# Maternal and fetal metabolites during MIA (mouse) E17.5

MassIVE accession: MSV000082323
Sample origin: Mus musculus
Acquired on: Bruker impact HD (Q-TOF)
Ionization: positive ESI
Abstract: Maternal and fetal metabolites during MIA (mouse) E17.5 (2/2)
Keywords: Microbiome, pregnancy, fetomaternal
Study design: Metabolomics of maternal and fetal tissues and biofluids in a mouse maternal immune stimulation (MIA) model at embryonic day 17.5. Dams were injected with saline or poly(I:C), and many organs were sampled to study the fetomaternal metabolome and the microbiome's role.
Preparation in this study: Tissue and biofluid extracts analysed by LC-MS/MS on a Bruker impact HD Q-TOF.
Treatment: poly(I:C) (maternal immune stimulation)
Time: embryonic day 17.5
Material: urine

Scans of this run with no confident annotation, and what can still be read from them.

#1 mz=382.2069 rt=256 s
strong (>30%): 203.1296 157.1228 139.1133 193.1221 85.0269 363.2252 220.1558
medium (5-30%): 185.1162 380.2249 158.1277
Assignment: Ion formula probably C16H32NO9+. This ion alone may not settle the call.

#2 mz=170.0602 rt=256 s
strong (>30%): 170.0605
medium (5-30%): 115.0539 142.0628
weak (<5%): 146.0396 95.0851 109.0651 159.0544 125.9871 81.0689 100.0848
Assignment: Ion formula probably C11H8NO+.

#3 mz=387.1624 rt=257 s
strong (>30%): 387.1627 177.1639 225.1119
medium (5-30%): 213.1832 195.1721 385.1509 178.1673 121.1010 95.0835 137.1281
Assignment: Ion C16H28NaO9+, likely [M+Na]+ of C16H28O9; structure open. This scan alone may not settle the call.
Assigned peaks: 121.1010: C9H13+ | 177.1639: C13H21+ | 195.1721: C11H24NaO+ loss of C5H4O8 | 213.1832: C13H25O2+ loss of C3H3NaO7 | 225.1119: C12H17O4+ loss of C4H11NaO5 | 387.1627: C16H28NaO9+ precursor

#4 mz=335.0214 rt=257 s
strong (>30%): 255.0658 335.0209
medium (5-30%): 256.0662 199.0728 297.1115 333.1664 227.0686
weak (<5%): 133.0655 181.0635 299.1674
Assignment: Ion formula probably C15H11O7S+.
Assigned peaks: 181.0635: C13H9O+ loss of C2H2O6S | 227.0686: C14H11O3+ loss of CO4S | 255.0658: C15H11O4+ loss of SO3 | 335.0209: C15H11O7S+ precursor

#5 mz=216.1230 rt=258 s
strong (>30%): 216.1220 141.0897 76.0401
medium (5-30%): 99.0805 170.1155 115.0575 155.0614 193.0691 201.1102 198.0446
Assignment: Ion formula C10H18NO4+; adduct and structure open.

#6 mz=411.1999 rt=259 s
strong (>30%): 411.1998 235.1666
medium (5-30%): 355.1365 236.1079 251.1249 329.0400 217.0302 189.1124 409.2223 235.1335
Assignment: Ion C19H32NaO8+, likely [M+Na]+ of C19H32O8; structure open. This ion alone may not settle the call.
Assigned peaks: 189.1124: C9H17O4+ | 235.1335: C14H19O3+ loss of C5H13NaO5 | 235.1666: C13H24NaO2+ loss of C6H8O6 | 251.1249: C12H20NaO4+ loss of C7H12O4 | 355.1365: C15H24NaO8+ loss of C4H8 | 411.1998: C19H32NaO8+ precursor

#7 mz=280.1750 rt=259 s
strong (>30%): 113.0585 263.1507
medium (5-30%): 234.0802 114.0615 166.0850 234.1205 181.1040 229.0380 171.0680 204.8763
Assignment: Ion C12H26NO6+, likely [M+NH4]+ of C12H22O6; structure open. This scan alone may not settle the call.
Assigned peaks: 113.0585: C6H9O2+ loss of C6H17NO4 | 166.0850: C9H12NO2+ loss of C3H14O4 | 263.1507: C12H23O6+ loss of NH3
Chance of each structure for C12H22O6 [M+NH4]+: C=C(C)C(=O)OCCOCCOCCOCCO 13% | CC=CC(=O)OCCOCCOCCOCCO 7% | O=C(OCCOCCOCCOCCO)C1CC1 (in silico) 4% | not listed 76%

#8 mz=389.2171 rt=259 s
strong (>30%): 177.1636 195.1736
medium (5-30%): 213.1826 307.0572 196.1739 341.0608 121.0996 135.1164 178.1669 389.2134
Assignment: Ion C19H33O8+, likely [M+H]+ of C19H32O8; structure open.
Assigned peaks: 135.1164: C10H15+ | 177.1636: C13H21+ | 195.1736: C13H23O+ loss of C6H10O7 | 389.2134: C19H33O8+ precursor

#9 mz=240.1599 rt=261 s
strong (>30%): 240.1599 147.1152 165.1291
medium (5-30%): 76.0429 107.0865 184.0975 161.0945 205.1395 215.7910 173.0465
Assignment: Ion formula probably C13H22NO3+. Much of the strong signal is not assigned to this ion.

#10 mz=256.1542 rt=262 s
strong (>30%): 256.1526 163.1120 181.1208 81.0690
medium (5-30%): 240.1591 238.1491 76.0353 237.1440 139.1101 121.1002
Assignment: Ion formula probably C13H22NO4+.
Assigned peaks: 81.0690: C6H9+ loss of C7H13NO4 | 121.1002: C9H13+ loss of C4H9NO4 | 163.1120: C11H15O+ loss of C2H7NO3 | 181.1208: C11H17O2+ loss of C2H5NO2 | 256.1526: C13H22NO4+ precursor

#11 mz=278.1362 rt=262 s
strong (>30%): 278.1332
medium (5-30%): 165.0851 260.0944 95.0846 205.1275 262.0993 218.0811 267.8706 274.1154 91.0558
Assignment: Formula: undetermined. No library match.

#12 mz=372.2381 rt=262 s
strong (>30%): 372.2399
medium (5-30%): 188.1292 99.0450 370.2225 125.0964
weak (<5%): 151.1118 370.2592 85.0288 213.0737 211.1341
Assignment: Ion formula probably C19H34NO6+.
Assigned peaks: 85.0288: C4H5O2+ | 99.0450: C5H7O2+ | 125.0964: C8H13O+ | 151.1118: C10H15O+ | 188.1292: C9H18NO3+ loss of C10H16O3 | 211.1341: C12H19O3+ loss of C7H15NO3 | 372.2399: C19H34NO6+ precursor

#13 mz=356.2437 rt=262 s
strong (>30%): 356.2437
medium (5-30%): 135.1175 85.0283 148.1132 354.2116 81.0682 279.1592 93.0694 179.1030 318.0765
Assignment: Ion formula probably C19H34NO5+.

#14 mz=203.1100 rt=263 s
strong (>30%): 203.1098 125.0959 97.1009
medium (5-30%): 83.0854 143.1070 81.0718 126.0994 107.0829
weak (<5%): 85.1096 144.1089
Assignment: Ion formula probably C10H19O2S+.
Assigned peaks: 83.0854: C6H11+ loss of C4H8O2S | 97.1009: C7H13+ loss of C3H6O2S | 125.0959: C8H13O+ loss of C2H6OS | 143.1070: C8H15O2+ loss of C2H4S | 203.1098: C10H19O2S+ precursor

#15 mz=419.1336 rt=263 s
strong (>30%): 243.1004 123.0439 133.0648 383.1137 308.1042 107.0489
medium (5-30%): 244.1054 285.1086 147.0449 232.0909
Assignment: Ion C21H23O9+, likely [M+H]+ of C21H22O9; structure open.
Assigned peaks: 107.0489: C7H7O+ | 123.0439: C7H7O2+ | 133.0648: C9H9O+ | 147.0449: C9H7O2+ | 243.1004: C15H15O3+ loss of C6H8O6 | 383.1137: C21H19O7+ loss of 2 H2O
Chance of each structure for C21H22O9 [M+H]+: Equol 7-O-glucuronide, O=C(O)C1OC(Oc2ccc3c(c2)OCC(c2ccc(O)cc2)C3)C(O)C(O)C1O 18% | Equol 4'-O-glucuronide, O=C(O)C1OC(Oc2ccc(C3COc4cc(O)ccc4C3)cc2)C(O)C(O)C1O 3% | not listed 79%

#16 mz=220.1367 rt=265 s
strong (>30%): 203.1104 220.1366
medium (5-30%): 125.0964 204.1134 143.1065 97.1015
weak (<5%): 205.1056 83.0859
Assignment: Ion formula probably C10H22NO2S+. This scan alone may not settle the call.
Assigned peaks: 97.1015: C7H13+ loss of C3H9NO2S | 125.0964: C8H13O+ loss of C2H9NOS | 143.1065: C8H15O2+ loss of C2H7NS | 203.1104: C10H19O2S+ loss of NH3 | 220.1366: C10H22NO2S+ precursor

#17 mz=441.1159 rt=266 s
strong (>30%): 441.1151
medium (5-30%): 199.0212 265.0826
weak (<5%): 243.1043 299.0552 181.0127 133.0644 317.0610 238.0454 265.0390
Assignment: Ion formula probably C21H22NaO9+.
Assigned peaks: 133.0644: C9H9O+ | 181.0127: C8H5O5+ | 199.0212: C6H8NaO6+ | 265.0826: C15H14NaO3+ loss of C6H8O6 | 299.0552: C16H11O6+ loss of C5H11NaO3 | 317.0610: C14H14NaO7+ loss of C7H8O2 | 441.1151: C21H22NaO9+ precursor

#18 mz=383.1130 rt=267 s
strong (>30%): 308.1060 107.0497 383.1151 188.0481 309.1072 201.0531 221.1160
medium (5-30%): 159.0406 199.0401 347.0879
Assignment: Ion formula probably C21H19O7+. Possibly formed in the source.
Assigned peaks: 107.0497: C7H7O+ | 199.0401: C12H7O3+ loss of C9H12O4 | 201.0531: C12H9O3+ loss of C9H10O4 | 383.1151: C21H19O7+ precursor

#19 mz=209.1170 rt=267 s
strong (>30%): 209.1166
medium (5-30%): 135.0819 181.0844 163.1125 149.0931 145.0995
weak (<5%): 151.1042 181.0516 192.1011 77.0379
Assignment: Ion C12H17O3+, likely [M+H]+ of C12H16O3; structure open.

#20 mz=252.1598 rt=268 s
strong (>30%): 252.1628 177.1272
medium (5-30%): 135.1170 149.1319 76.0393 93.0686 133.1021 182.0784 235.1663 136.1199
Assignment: Precursor loses C2H5NO2 to 177.1272. Candidate ion formulas, none certain: C14H22NO3+ (53% of fragment height). Top candidate: [M+H]+ of C14H21NO3. Under C14H22NO3+: main product ions: 177.1272 C12H17O+, 149.1319 C11H17+, 135.1170 C10H15+, 133.1021 C10H13+, 93.0686 C7H9+, 76.0393 C2H6NO2+. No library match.

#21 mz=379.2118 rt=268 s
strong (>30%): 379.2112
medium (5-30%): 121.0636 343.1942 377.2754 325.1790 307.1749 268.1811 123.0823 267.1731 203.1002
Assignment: Ion C21H31O6+, likely [M+H]+ of C21H30O6; structure open.

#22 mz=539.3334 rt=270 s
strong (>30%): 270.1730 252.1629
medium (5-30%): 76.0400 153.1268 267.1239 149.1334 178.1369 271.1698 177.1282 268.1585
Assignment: Ion formula C28H47N2O8+; adduct and structure open. This scan alone may not settle the call.
Assigned peaks: 76.0400: C2H6NO2+ | 149.1334: C11H17+ | 153.1268: C10H17O+ | 177.1282: C12H17O+ | 267.1239: C14H19O5+ | 271.1698: C18H23O2+

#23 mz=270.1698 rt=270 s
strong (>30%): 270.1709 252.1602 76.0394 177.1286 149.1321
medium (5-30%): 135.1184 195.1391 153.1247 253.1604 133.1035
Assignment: Ion C14H24NO4+, likely [M+H]+ of C14H23NO4; structure open. Likely class: Carboxylic acids and derivatives.
Assigned peaks: 76.0394: C2H6NO2+ loss of C12H18O2 | 149.1321: C11H17+ loss of C3H7NO4 | 177.1286: C12H17O+ loss of C2H7NO3 | 195.1391: C12H19O2+ loss of C2H5NO2 | 252.1602: C14H22NO3+ loss of H2O | 270.1709: C14H24NO4+ precursor

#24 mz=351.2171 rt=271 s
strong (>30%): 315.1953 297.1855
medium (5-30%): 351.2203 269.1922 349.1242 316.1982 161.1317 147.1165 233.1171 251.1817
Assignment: Ion C20H31O5+, likely [M+H]+ of C20H30O5; structure open.
Assigned peaks: 147.1165: C11H15+ | 161.1317: C12H17+ loss of C8H14O5 | 233.1171: C14H17O3+ loss of C6H14O2 | 269.1922: C19H25O+ loss of CH6O4 | 297.1855: C20H25O2+ loss of 3 H2O | 315.1953: C20H27O3+ loss of 2 H2O | 351.2203: C20H31O5+ precursor

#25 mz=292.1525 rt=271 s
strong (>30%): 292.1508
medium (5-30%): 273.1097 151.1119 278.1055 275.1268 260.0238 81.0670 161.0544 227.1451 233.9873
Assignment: Ion formula probably C14H23NNaO4+. This ion alone may not settle the call.

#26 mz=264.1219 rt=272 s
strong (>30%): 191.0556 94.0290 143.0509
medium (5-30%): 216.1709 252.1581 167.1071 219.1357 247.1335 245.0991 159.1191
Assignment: Formula: undetermined. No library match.

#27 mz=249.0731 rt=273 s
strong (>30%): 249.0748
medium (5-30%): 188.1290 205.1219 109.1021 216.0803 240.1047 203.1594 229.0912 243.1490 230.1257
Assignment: Ion formula probably C11H14NaO5+. This ion alone may not settle the call.

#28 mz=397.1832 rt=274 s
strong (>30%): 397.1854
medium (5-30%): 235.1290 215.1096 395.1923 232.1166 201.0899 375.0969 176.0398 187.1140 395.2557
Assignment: Precursor loses C6H10O5 to 235.1290. Formula: undetermined. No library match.

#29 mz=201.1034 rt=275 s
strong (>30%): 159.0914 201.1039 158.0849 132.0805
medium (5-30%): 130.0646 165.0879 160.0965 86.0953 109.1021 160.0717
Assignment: Ion formula probably C12H13N2O+.
Assigned peaks: 130.0646: C9H8N+ loss of C3H5NO | 132.0805: C9H10N+ loss of C3H3NO | 159.0914: C10H11N2+ loss of C2H2O | 201.1039: C12H13N2O+ precursor

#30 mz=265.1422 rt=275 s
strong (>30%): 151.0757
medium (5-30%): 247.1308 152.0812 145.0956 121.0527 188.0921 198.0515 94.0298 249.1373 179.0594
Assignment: Ion formula probably C15H21O4+. This scan alone may not settle the call.

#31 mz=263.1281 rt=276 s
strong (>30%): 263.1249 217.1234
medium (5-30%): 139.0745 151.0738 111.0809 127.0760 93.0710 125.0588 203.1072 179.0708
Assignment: Precursor loses CH2O2 to 217.1234, C2H4O2 to 203.1072. Fragments with one fitting formula: 93.0710 C7H9+. Formula: undetermined. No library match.

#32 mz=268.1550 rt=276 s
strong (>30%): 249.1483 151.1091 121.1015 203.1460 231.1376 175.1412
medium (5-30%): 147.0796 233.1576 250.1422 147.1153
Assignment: Ion formula probably C14H22NO4+.

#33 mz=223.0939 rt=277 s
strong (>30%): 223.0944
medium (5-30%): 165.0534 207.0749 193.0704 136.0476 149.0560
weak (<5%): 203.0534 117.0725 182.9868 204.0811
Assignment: Formula: undetermined. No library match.

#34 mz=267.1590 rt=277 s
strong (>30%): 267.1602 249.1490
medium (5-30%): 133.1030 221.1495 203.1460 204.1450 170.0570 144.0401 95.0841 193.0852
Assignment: Ion C15H23O4+, likely [M+H]+ of C15H22O4; structure open.
Assigned peaks: 193.0852: C11H13O3+ loss of C4H10O | 249.1490: C15H21O3+ loss of H2O | 267.1602: C15H23O4+ precursor
